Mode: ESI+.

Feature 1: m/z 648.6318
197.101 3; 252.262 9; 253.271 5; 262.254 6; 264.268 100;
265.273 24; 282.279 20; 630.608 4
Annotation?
Tentatively the lipid Cer 42:2;O2 (C42H81NO3, [M+H]+). Confidence 0.61. Eluted at 10.6 min.
Peak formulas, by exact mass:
282.279: C18H36NO+
264.268: C18H34N+
262.254: C18H32N+

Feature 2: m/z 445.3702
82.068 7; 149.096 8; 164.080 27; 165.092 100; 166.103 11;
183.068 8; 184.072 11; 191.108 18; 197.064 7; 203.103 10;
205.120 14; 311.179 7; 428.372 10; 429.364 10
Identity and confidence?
Best ion formula, uncertain: C29H49O3+. This scan alone may not settle the call. Eluted at 8.8 min.

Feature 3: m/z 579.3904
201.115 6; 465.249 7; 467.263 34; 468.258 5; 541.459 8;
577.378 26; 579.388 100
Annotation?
Tentative formulas, best first: C30H61O6P2+ (score 0.09, explains 76%). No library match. Eluted at 9.1 min.

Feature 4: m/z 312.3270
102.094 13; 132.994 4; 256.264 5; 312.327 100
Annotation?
Best ion formula, uncertain: C20H42NO+. This scan alone may not settle the call. Eluted at 9.1 min.

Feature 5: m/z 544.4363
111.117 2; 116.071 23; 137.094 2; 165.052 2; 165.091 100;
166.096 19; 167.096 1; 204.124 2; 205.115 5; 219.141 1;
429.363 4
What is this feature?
Ion C34H58NO4+, likely [M+H]+ of C34H57NO4; structure open. Likely class: Prenol lipids. Confidence 0.87. Eluted at 9.1 min.
Peak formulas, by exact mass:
165.091: C10H13O2+
116.071: C5H10NO2+

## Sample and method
Organism or sample type: Homo sapiens
Mass spectrometer: maXis
Study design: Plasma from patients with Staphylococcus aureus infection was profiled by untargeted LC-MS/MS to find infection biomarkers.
Material: plasma
Dataset: S aureus infection biomarkers
